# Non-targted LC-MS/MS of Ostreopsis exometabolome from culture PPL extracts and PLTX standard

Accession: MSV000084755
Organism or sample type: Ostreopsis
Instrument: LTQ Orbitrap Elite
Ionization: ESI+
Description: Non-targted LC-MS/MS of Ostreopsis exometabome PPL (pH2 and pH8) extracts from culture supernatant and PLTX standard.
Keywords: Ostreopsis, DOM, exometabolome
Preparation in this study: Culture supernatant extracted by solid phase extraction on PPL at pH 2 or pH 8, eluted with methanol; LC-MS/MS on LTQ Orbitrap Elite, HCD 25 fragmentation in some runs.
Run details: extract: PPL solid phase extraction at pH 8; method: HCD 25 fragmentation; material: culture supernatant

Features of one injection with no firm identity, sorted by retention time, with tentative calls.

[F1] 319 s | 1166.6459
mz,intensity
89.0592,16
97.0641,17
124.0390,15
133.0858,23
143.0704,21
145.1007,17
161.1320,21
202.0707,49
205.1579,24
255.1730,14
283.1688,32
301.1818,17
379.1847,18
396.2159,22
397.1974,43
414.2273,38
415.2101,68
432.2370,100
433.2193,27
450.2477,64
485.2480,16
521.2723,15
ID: By mass alone: 161.1320 C12H17+, 145.1007 C11H13+, 143.0704 C7H11O3+, 89.0592 C4H9O2+.

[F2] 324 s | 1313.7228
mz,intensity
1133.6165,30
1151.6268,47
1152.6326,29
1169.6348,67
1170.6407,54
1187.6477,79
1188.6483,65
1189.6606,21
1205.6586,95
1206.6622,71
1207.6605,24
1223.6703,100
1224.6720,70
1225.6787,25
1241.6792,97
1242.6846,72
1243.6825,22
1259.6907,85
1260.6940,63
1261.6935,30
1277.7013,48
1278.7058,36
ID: Losses from the precursor: 2 H2O to 1277.7013, 3 H2O to 1259.6907.

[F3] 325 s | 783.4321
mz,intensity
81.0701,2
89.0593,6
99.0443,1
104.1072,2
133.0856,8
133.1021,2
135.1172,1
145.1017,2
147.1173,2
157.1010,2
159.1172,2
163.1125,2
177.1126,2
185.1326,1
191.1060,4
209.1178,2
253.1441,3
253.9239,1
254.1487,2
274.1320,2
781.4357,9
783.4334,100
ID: C35H68NaO17+; most likely C35H68O17 as [M+Na]+. No structure assigned. Another ion of the same compound would help confirm this. Estimated probability 0.76.
Peak formulas, by exact mass: m/z 81.0701 C6H9+ | m/z 89.0593 C4H9O2+ | m/z 99.0443 C5H7O2+ | m/z 135.1172 C10H15+ | m/z 145.1017 C11H13+ | m/z 147.1173 C11H15+ | m/z 157.1010 C12H13+ | m/z 159.1172 C12H15+ | m/z 163.1125 C11H15O+ | m/z 177.1126 C8H17O4+ | m/z 185.1326 C14H17+ | m/z 191.1060 C12H15O2+ | m/z 209.1178 C12H17O3+ | m/z 253.1441 C14H21O4+ | m/z 783.4334 C35H68NaO17+ (precursor)

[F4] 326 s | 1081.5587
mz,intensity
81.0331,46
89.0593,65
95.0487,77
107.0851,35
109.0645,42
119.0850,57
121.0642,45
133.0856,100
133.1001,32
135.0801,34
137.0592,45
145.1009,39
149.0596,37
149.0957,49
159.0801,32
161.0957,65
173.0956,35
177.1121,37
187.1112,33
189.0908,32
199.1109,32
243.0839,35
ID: By mass alone: 145.1009 C11H13+, 119.0850 C9H11+, 107.0851 C8H11+, 89.0593 C4H9O2+.

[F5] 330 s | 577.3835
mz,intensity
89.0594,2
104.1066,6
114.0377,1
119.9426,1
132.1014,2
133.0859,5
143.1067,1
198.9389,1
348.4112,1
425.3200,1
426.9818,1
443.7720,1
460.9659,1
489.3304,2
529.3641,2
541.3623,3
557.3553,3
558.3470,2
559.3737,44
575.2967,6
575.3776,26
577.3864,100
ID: Losses from the precursor: H2O to 559.3737. By mass alone: 104.1066 C5H14NO+.

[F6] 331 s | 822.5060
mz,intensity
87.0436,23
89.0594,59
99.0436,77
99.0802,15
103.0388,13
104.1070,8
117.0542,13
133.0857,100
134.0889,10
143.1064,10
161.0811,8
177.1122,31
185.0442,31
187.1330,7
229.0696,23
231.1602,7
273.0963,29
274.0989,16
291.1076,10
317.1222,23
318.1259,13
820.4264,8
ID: C37H76NO18+; most likely C37H72O18 as [M+NH4]+. No structure assigned. Estimated probability 0.81.
Peak formulas, by exact mass: m/z 87.0436 C4H7O2+ | m/z 89.0594 C4H9O2+ | m/z 99.0436 C5H7O2+ | m/z 99.0802 C6H11O+ | m/z 103.0388 C4H7O3+ | m/z 117.0542 C5H9O3+ | m/z 143.1064 C8H15O2+ | m/z 161.0811 C7H13O4+ | m/z 177.1122 C8H17O4+ | m/z 185.0442 C8H9O5+ | m/z 187.1330 C10H19O3+ | m/z 229.0696 C10H13O6+ | m/z 273.0963 C12H17O7+ | m/z 274.0989 C19H14O2+• | m/z 291.1076 C12H19O8+ | m/z 317.1222 C14H21O8+ | m/z 318.1259 C24H16N+

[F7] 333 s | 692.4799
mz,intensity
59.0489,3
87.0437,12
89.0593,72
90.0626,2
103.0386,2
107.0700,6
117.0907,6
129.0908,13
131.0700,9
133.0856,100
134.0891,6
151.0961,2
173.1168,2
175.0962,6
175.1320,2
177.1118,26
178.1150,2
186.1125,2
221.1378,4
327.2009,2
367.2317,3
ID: Tentative composition C32H70NO14+. Likely class: Organooxygen compounds. Estimated probability 0.67.
Peak formulas, by exact mass: m/z 87.0437 C4H7O2+ | m/z 89.0593 C4H9O2+ | m/z 107.0700 C4H11O3+ | m/z 117.0907 C6H13O2+ | m/z 129.0908 C7H13O2+ | m/z 131.0700 C6H11O3+ | m/z 175.0962 C8H15O4+ | m/z 177.1118 C8H17O4+ | m/z 221.1378 C10H21O5+
Possible structures for C32H66O14 [M+NH4]+ (probability): CC(CO)OCC(C)OCC(C)OCC(C)OCC(C)OCC(C)OCCOCCOCCOCCOCCOCCOCCO (in silico): 10% | other: 90%

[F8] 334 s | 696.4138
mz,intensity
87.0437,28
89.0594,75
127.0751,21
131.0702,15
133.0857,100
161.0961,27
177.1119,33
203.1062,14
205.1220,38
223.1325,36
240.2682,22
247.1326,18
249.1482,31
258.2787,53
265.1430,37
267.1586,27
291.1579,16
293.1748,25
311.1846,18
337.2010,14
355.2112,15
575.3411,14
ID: Tentative formulas, best first: C33H62NO14+, score 0.19; C37H62NO9S+, score 0.08. By mass alone: 131.0702 C6H11O3+, 127.0751 C7H11O2+, 89.0594 C4H9O2+, 87.0437 C4H7O2+.

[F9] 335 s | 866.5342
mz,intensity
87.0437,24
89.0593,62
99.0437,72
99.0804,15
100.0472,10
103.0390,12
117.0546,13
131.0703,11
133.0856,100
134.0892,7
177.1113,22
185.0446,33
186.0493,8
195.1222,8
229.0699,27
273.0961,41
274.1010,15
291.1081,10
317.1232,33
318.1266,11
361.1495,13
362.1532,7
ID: C39H80NO19+; most likely C39H76O19 as [M+NH4]+. No structure assigned. This scan alone may not settle the call. Estimated probability 0.72.
Peak formulas, by exact mass: m/z 87.0437 C4H7O2+ | m/z 89.0593 C4H9O2+ | m/z 99.0437 C5H7O2+ | m/z 99.0804 C6H11O+ | m/z 103.0390 C4H7O3+ | m/z 117.0546 C5H9O3+ | m/z 131.0703 C6H11O3+ | m/z 177.1113 C8H17O4+ | m/z 185.0446 C8H9O5+ | m/z 195.1222 C8H19O5+ | m/z 229.0699 C10H13O6+ | m/z 273.0961 C12H17O7+ | m/z 291.1081 C12H19O8+ | m/z 317.1232 C14H21O8+ | m/z 361.1495 C16H25O9+ | m/z 362.1532 C26H20NO+

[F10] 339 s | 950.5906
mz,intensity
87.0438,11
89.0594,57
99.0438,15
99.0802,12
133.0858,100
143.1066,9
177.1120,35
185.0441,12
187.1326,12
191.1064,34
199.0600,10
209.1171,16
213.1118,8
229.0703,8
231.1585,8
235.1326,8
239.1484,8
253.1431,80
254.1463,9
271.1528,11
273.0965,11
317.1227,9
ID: By mass alone: 143.1066 C8H15O2+, 89.0594 C4H9O2+, 87.0438 C4H7O2+.

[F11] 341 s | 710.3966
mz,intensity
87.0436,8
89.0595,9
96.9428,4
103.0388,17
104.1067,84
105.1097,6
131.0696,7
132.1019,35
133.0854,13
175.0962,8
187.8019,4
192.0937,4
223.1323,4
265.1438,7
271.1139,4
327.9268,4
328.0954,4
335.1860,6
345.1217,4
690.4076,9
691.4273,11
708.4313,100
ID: By mass alone: 132.1019 C6H14NO2+, 104.1067 C5H14NO+, 103.0388 C4H7O3+, 89.0595 C4H9O2+, 87.0436 C4H7O2+.

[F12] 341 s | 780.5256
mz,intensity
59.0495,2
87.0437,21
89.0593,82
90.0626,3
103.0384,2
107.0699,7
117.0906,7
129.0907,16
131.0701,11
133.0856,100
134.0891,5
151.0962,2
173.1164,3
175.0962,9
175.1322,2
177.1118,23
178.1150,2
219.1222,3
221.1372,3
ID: Tentative composition C36H78NO16+. Estimated probability 0.65.
Peak formulas, by exact mass: m/z 87.0437 C4H7O2+ | m/z 89.0593 C4H9O2+ | m/z 107.0699 C4H11O3+ | m/z 117.0906 C6H13O2+ | m/z 129.0907 C7H13O2+ | m/z 131.0701 C6H11O3+ | m/z 175.0962 C8H15O4+ | m/z 177.1118 C8H17O4+

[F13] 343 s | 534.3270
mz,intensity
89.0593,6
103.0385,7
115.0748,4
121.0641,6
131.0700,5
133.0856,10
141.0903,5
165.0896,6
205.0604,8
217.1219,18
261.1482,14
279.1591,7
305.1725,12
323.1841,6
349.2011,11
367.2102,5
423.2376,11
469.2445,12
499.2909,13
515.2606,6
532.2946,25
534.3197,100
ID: Losses from the precursor: H2O + NH3 to 499.2909. By mass alone: 131.0700 C6H11O3+, 103.0385 C4H7O3+, 89.0593 C4H9O2+.

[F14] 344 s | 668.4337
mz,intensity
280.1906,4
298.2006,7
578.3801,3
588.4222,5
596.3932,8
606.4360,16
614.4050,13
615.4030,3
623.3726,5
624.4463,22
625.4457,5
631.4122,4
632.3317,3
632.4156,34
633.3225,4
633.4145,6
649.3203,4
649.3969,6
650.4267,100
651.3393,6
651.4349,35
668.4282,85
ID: C36H62NO10+; most likely C36H61NO10 as [M+H]+. No structure assigned. Estimated probability 0.76.
Peak formulas, by exact mass: m/z 280.1906 C16H26NO3+ | m/z 298.2006 C16H28NO4+ | m/z 596.3932 C36H54NO6+ loss of H8O4 | m/z 606.4360 C35H60NO7+ loss of CH2O3 | m/z 614.4050 C36H56NO7+ loss of 3 H2O | m/z 624.4463 C35H62NO8+ loss of CO2 | m/z 632.4156 C36H58NO8+ loss of 2 H2O | m/z 650.4267 C36H60NO9+ loss of H2O | m/z 651.4349 C36H61NO9+• | m/z 668.4282 C36H62NO10+ (precursor)

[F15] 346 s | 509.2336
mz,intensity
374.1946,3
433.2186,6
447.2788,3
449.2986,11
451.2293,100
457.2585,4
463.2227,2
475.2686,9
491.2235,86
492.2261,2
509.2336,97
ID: Tentative formulas, best first: C21H37N2O12+, score 0.65. If right, neutral C21H36N2O12, [M+H]+. If C21H37N2O12+: fragments: 491.2235 C21H35N2O11+, 451.2293 C19H35N2O10+, 433.2186 C19H33N2O9+. Losses from the precursor: H2O to 491.2235.

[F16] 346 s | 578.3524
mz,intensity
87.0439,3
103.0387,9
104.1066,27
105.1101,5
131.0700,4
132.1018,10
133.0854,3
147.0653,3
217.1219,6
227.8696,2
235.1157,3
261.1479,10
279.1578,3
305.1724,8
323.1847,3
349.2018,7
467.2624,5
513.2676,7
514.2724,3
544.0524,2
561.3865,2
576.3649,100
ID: By mass alone: 132.1018 C6H14NO2+, 104.1066 C5H14NO+, 103.0387 C4H7O3+.

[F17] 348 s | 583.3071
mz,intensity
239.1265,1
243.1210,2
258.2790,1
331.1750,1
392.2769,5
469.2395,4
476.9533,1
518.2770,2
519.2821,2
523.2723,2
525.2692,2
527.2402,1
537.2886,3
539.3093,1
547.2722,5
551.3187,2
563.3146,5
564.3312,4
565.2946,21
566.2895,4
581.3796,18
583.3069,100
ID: Tentative composition C38H39N4O2+.

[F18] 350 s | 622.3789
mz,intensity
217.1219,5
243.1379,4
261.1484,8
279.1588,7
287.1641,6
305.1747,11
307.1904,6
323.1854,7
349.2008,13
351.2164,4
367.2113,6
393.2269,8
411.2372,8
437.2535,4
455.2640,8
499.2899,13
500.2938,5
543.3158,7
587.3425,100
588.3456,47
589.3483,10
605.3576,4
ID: C30H56NO12+; most likely C30H52O12 as [M+NH4]+. No structure assigned. This scan alone may not settle the call. Estimated probability 0.86.
Peak formulas, by exact mass: m/z 217.1219 C14H17O2+ | m/z 261.1484 C16H21O3+ | m/z 279.1588 C16H23O4+ | m/z 287.1641 C18H23O3+ | m/z 305.1747 C18H25O4+ | m/z 307.1904 C18H27O4+ | m/z 323.1854 C18H27O5+ | m/z 543.3158 C28H47O10+ loss of C2H9NO2 | m/z 587.3425 C30H51O11+ loss of H2O + NH3

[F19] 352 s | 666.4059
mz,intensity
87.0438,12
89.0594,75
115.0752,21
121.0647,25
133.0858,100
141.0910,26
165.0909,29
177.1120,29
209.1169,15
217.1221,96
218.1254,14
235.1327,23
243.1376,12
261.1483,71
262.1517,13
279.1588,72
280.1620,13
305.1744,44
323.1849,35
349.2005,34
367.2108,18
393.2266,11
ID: Tentative composition C32H60NO13+. Estimated probability 0.51.
Peak formulas, by exact mass: m/z 87.0438 C4H7O2+ | m/z 89.0594 C4H9O2+ | m/z 115.0752 C6H11O2+ | m/z 121.0647 C8H9O+ | m/z 141.0910 C8H13O2+ | m/z 165.0909 C10H13O2+ | m/z 177.1120 C8H17O4+ | m/z 209.1169 C12H17O3+ | m/z 217.1221 C14H17O2+ | m/z 235.1327 C14H19O3+ | m/z 243.1376 C16H19O2+ | m/z 261.1483 C16H21O3+ | m/z 279.1588 C16H23O4+ | m/z 305.1744 C18H25O4+ | m/z 323.1849 C18H27O5+ | m/z 349.2005 C20H29O5+

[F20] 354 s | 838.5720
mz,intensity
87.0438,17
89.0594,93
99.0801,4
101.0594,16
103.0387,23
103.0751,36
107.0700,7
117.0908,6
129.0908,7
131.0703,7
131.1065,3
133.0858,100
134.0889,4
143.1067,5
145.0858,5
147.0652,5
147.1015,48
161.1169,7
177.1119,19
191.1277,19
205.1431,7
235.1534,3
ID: By mass alone: 161.1169 C8H17O3+, 147.1015 C7H15O3+, 131.0703 C6H11O3+, 129.0908 C7H13O2+, 117.0908 C6H13O2+, 107.0700 C4H11O3+, 103.0387 C4H7O3+, 89.0594 C4H9O2+, 87.0438 C4H7O2+.

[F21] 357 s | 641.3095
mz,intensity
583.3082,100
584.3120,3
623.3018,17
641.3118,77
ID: Tentative formulas, best first: C27H49N2O15+, score 0.09.

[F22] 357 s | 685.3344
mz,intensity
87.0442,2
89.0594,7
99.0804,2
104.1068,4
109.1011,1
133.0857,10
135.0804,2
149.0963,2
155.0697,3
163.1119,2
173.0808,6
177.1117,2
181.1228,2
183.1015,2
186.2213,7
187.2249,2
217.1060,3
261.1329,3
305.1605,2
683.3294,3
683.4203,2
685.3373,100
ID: By mass alone: 163.1119 C11H15O+, 149.0963 C10H13O+, 135.0804 C9H11O+, 109.1011 C8H13+, 104.1068 C5H14NO+, 99.0804 C6H11O+, 89.0594 C4H9O2+, 87.0442 C4H7O2+.
